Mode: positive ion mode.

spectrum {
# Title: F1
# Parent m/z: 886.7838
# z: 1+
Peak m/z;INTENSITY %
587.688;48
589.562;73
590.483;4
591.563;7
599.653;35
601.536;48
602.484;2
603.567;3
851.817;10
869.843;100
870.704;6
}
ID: Tentative composition C56H104NO6+. Retention time: 1638 s.

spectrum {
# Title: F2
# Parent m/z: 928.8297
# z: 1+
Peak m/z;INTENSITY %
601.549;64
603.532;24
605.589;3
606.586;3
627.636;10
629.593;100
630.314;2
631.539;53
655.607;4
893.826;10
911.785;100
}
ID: Composition C59H110NO6+; not identified further. Retention time: 1683 s.

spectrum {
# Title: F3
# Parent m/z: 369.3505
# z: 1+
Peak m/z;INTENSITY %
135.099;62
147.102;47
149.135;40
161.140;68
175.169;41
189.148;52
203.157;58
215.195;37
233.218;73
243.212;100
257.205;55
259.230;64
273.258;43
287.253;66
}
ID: Tentative composition C27H45+. A better scan would help confirm this. Some main peaks are unassigned, so the spectrum may be mixed. Retention time: 1674 s.

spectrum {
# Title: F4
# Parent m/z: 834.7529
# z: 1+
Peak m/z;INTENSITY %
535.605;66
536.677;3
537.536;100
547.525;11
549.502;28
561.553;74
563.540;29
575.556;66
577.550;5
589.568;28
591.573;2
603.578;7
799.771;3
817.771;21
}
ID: Tentative composition C52H100NO6+. Retention time: 1636 s.

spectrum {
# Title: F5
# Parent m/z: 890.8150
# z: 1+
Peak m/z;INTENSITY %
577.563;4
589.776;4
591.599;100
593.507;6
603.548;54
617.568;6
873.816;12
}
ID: Tentative composition C56H108NO6+. Retention time: 1690 s.

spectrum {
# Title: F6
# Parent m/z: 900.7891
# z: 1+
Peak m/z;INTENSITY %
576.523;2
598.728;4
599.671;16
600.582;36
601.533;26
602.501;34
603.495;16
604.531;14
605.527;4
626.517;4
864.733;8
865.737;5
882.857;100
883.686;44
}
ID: Tentative composition C57H104NO6+. What was isolated is the M+2 isotope of that ion. Retention time: 1635 s.

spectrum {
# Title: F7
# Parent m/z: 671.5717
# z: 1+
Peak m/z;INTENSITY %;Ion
109.101;2;
135.117;3;
147.117;5;C11H15+
149.133;2;
161.133;5;C12H17+
175.148;3;
303.230;100;C18H32NaO2+
304.233;13;
369.352;15;C27H45+
370.355;3;
671.575;83;C45H76NaO2+ precursor
}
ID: A weak lead: CE 18:2, C45H76O2, [M+Na]+. Confidence 0.58. Retention time: 1697 s.

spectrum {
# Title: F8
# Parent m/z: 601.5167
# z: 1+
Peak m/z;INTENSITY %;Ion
93.070;21;C7H9+
95.085;81;C7H11+
97.101;26;C7H13+
107.086;20;C8H11+
109.101;54;C8H13+
121.101;48;C9H13+
123.117;31;C9H15+
135.117;44;C10H15+
137.133;16;C10H17+
149.133;25;C11H17+
163.148;16;C12H19+
263.237;29;C18H31O+
265.253;25;C18H33O+
601.520;100;C39H69O4+ precursor
}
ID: Likely formula C39H70O5 ([M+H-H2O]+, ion C39H69O4+). Confidence 0.85. Retention time: 1654 s.

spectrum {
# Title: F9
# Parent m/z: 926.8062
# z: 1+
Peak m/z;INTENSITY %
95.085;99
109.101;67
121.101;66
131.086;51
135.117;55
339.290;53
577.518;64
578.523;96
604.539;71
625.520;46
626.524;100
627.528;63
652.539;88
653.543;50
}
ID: Tentative composition C59H106NO6+. Retention time: 1643 s.

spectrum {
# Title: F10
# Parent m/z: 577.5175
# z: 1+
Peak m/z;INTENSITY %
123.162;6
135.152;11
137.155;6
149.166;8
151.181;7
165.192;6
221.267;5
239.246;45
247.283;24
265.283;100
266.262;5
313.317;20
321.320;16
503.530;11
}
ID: Composition C37H69O4+; not identified further. A better scan would help confirm this. Some main peaks are unassigned, so the spectrum may be mixed. Retention time: 1679 s.

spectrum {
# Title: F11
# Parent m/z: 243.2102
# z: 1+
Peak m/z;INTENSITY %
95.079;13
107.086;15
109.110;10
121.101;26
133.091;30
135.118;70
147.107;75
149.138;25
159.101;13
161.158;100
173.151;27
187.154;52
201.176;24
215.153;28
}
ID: Composition C18H27+; not identified further. A better scan would help confirm this. Some main peaks are unassigned, so the spectrum may be mixed. Retention time: 1699 s.

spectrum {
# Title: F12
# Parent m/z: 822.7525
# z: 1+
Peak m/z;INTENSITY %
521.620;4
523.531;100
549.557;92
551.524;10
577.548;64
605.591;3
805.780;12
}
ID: Tentative composition C51H100NO6+. A better scan would help confirm this. Retention time: 1650 s.

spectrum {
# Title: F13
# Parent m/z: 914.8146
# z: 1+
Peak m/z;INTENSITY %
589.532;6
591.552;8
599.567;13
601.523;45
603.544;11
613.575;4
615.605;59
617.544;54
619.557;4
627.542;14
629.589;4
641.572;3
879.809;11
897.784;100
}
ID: Composition C58H108NO6+; not identified further. Retention time: 1672 s.

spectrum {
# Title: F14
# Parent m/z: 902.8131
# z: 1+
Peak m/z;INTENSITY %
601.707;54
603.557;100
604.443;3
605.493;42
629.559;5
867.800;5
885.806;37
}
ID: Tentative composition C57H108NO6+. A better scan would help confirm this. Retention time: 1685 s.

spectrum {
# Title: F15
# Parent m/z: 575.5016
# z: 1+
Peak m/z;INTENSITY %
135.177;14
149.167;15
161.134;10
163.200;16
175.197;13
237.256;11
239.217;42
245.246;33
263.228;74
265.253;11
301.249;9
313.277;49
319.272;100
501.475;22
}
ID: Tentative composition C37H67O4+. A better scan would help confirm this. Some main peaks are unassigned, so the spectrum may be mixed. Retention time: 1653 s.

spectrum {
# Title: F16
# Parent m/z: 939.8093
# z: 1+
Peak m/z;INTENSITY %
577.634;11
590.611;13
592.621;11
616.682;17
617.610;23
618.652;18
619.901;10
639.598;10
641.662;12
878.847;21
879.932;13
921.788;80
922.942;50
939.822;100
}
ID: Tentative composition C59H107N2O6+. This ion alone may not settle the call. Retention time: 1638 s.

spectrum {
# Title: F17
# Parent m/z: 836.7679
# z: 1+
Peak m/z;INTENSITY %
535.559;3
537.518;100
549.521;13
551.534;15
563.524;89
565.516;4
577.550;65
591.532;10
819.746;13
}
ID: Composition C52H102NO6+; not identified further. A better scan would help confirm this. Retention time: 1667 s.

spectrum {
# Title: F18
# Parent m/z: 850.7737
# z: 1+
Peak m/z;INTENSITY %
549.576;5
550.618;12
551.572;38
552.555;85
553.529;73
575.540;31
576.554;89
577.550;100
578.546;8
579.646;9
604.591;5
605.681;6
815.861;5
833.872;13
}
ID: Composition C53H102NO6+; not identified further. What was isolated is the M+2 isotope of that ion. Retention time: 1659 s.

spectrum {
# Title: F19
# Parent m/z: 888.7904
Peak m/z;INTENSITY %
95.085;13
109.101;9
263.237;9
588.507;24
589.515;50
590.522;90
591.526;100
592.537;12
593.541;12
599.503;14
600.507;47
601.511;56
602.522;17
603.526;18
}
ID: Composition C56H104NO6+; not identified further. What was isolated is the M+2 isotope of that ion. Retention time: 1646 s.

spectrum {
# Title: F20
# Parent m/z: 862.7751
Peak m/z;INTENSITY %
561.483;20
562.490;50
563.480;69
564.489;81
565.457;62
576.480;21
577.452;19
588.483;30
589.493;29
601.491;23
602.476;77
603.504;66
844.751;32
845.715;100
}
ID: Tentative composition C54H102NO6+. What was isolated is the M+2 isotope of that ion. Retention time: 1640 s.

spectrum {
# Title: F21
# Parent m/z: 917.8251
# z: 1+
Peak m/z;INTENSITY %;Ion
591.664;13;
592.591;18;
601.487;24;
602.534;19;C35H72NO6+
603.536;41;C39H71O4+
604.528;40;C38H70NO4+
617.557;96;
618.579;100;C40H76NO3+
619.605;29;
620.630;30;
629.636;49;C42H81N2O+
630.571;41;C40H74N2O3+•
899.751;40;
900.859;76;
}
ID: Tentative composition C57H109N2O6+. A better scan would help confirm this. Confidence 0.78. Retention time: 1688 s.

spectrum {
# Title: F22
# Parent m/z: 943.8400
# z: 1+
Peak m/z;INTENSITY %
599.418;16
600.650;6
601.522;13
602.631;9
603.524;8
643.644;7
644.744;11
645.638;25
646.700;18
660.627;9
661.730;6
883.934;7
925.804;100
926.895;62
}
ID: Tentative composition C59H111N2O6+. This ion alone may not settle the call. Retention time: 1684 s.

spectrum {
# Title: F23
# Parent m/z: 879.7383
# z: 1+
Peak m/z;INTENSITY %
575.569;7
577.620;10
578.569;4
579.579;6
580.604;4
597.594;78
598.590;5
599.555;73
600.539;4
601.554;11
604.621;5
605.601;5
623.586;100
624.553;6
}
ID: Composition C55H100NaO6+; not identified further. A better scan would help confirm this. Retention time: 1660 s.

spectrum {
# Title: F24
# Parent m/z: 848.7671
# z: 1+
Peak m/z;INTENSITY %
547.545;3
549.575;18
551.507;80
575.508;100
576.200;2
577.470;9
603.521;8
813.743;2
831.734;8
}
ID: Composition C53H102NO6+; not identified further. Retention time: 1657 s.

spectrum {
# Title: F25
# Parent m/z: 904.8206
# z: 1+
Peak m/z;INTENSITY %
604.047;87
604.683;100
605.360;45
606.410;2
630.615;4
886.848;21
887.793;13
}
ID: Tentative composition C57H108NO6+. What was isolated is the M+2 isotope of that ion. Retention time: 1679 s.

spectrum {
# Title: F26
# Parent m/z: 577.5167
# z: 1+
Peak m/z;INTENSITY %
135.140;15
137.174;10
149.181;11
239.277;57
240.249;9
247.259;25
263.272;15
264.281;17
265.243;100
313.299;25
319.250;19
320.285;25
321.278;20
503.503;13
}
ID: Composition C37H69O4+; not identified further. A better scan would help confirm this. Retention time: 1655 s.

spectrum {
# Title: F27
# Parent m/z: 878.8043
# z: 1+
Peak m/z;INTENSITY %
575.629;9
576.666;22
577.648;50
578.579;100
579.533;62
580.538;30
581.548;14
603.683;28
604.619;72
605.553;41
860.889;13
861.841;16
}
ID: Tentative composition C55H106NO6+. What was isolated is the M+2 isotope of that ion. Retention time: 1685 s.

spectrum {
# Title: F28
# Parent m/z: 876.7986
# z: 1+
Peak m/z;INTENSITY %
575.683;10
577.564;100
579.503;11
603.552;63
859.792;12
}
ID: Composition C55H106NO6+; not identified further. A better scan would help confirm this. Retention time: 1683 s.

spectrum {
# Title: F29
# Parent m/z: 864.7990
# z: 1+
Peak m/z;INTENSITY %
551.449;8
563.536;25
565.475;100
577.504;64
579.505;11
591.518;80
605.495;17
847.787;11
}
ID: Tentative composition C54H106NO6+. A better scan would help confirm this. Retention time: 1701 s.

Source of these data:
Sample origin: Homo sapiens
Preparation in this study: Modified Folch chloroform/methanol extraction of 25 µL plasma; reversed-phase CSH C18 LC with positive ESI on an LTQ Orbitrap Velos; Agilent 6560 IM-QTOF also used.
This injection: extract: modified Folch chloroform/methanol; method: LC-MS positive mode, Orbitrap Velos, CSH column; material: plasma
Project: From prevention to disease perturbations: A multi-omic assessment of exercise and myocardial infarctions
